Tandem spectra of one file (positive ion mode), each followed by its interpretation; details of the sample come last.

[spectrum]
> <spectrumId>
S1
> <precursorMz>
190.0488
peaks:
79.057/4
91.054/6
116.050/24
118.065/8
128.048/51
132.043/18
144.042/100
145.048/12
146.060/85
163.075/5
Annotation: Tentative composition C10H8NO3+. The call may need more than this one scan. RT 2.4 min.
Structure candidates, most likely first: 2-hydroxyquinolin-1-ium-1-carboxylic acid, O=C(O)[n+]1c(O)ccc2ccccc21 as [M+H]+ (0.14); quinolin-8-yl hydrogen carbonate, O=C(O)Oc1cccc2cccnc12 as [M+H]+ (0.08); 1-oxoisoquinoline-2-carboxylic acid, O=C(O)n1ccc2ccccc2c1=O as [M+H]+ (0.06); 4-oxoquinoline-1-carboxylic acid, O=C(O)n1ccc(=O)c2ccccc21 as [M+H]+ (0.05); none of these (0.67)
Peaks: 91.054 = C7H7+ loss of C3HNO3; 118.065 = C8H8N+ loss of C2O3; 128.048 = C9H6N+ loss of CH2O3; 132.043 = C8H6NO+ loss of C2H2O2; 146.060 = C9H8NO+ loss of CO2

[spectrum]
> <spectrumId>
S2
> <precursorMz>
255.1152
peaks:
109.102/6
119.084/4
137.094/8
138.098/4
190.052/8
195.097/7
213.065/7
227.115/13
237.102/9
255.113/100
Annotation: No confident formula. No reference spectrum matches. RT 2.8 min.

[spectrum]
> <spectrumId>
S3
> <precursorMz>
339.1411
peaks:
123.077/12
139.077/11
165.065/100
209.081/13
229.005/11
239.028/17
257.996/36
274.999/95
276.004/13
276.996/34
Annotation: Tentative composition C15H24NaO7+. The call may need more than this one scan. Some main peaks are unassigned, so the spectrum may be mixed. RT 3.1 min.

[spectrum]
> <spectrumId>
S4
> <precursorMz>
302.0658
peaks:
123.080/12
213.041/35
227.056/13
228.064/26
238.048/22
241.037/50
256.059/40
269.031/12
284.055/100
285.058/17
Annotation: Precursor loses H2O to 284.055, CH2O2 to 256.059, CH2O2 + H2O to 238.048, C2H2O3 to 228.064. No confident formula. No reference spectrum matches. RT 3.4 min.

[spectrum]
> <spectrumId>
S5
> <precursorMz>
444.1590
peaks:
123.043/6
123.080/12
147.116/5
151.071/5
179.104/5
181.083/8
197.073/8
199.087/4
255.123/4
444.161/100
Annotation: Formula candidates: C22H26N3O5S+ (87% of fragment height). Top candidate: [M+H]+ of C22H25N3O5S. Under C22H26N3O5S+: peaks explained: 255.123 C13H19O5+, 199.087 C12H11N2O+, 197.073 C9H13N2OS+, 151.071 C4H11N2O4+, 147.116 C11H15+. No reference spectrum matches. RT 3.7 min.

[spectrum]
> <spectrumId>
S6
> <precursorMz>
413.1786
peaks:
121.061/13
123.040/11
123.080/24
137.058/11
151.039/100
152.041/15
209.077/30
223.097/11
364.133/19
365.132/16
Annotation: Tentative composition C20H29O9+. This scan alone may not settle the call. RT 3.7 min.
Peaks: 151.039 = C8H7O3+

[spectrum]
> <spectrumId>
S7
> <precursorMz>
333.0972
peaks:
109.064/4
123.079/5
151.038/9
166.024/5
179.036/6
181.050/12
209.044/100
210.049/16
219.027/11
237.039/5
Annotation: [M+H]+ of C17H16O7; a weak lead is sulochrin, COC(=O)c1cc(O)cc(OC)c1C(=O)c1c(O)cc(C)cc1O or something close to it. Class: Benzene and substituted derivatives. RT 3.8 min.
Structure candidates for C17H16O7 [M+H]+, most likely first: sulochrin, COC(=O)c1cc(O)cc(OC)c1C(=O)c1c(O)cc(C)cc1O (0.17); COC(=O)c1cc(OC)cc(O)c1C(=O)c1c(O)cc(C)cc1O (0.04); COC(=O)c1cc(O)cc(OC)c1C(=O)c1c(O)ccc(C)c1O (0.04); none of these (0.75)
Peaks: 109.064 = C7H9O+; 151.038 = C8H7O3+ loss of C9H10O4; 209.044 = C10H9O5+ loss of C7H8O2; 219.027 = C11H7O5+ loss of C6H10O2; 237.039 = C11H9O6+ loss of C6H8O

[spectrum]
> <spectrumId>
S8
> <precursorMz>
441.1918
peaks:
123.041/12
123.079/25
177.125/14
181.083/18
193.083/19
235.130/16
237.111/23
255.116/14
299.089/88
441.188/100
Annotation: Tentative composition C25H29O7+. This scan alone may not settle the call. RT 3.9 min.

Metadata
Organism: Monocillium indicum
MS platform: impact HD
Preparation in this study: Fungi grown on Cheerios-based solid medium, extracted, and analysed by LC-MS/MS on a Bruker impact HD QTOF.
Medium: Cheerios-based medium
Material: fungal culture extract
Project: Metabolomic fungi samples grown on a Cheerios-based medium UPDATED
Keywords: Metabolomic, fungi, Microbes, Cheerios
Accession: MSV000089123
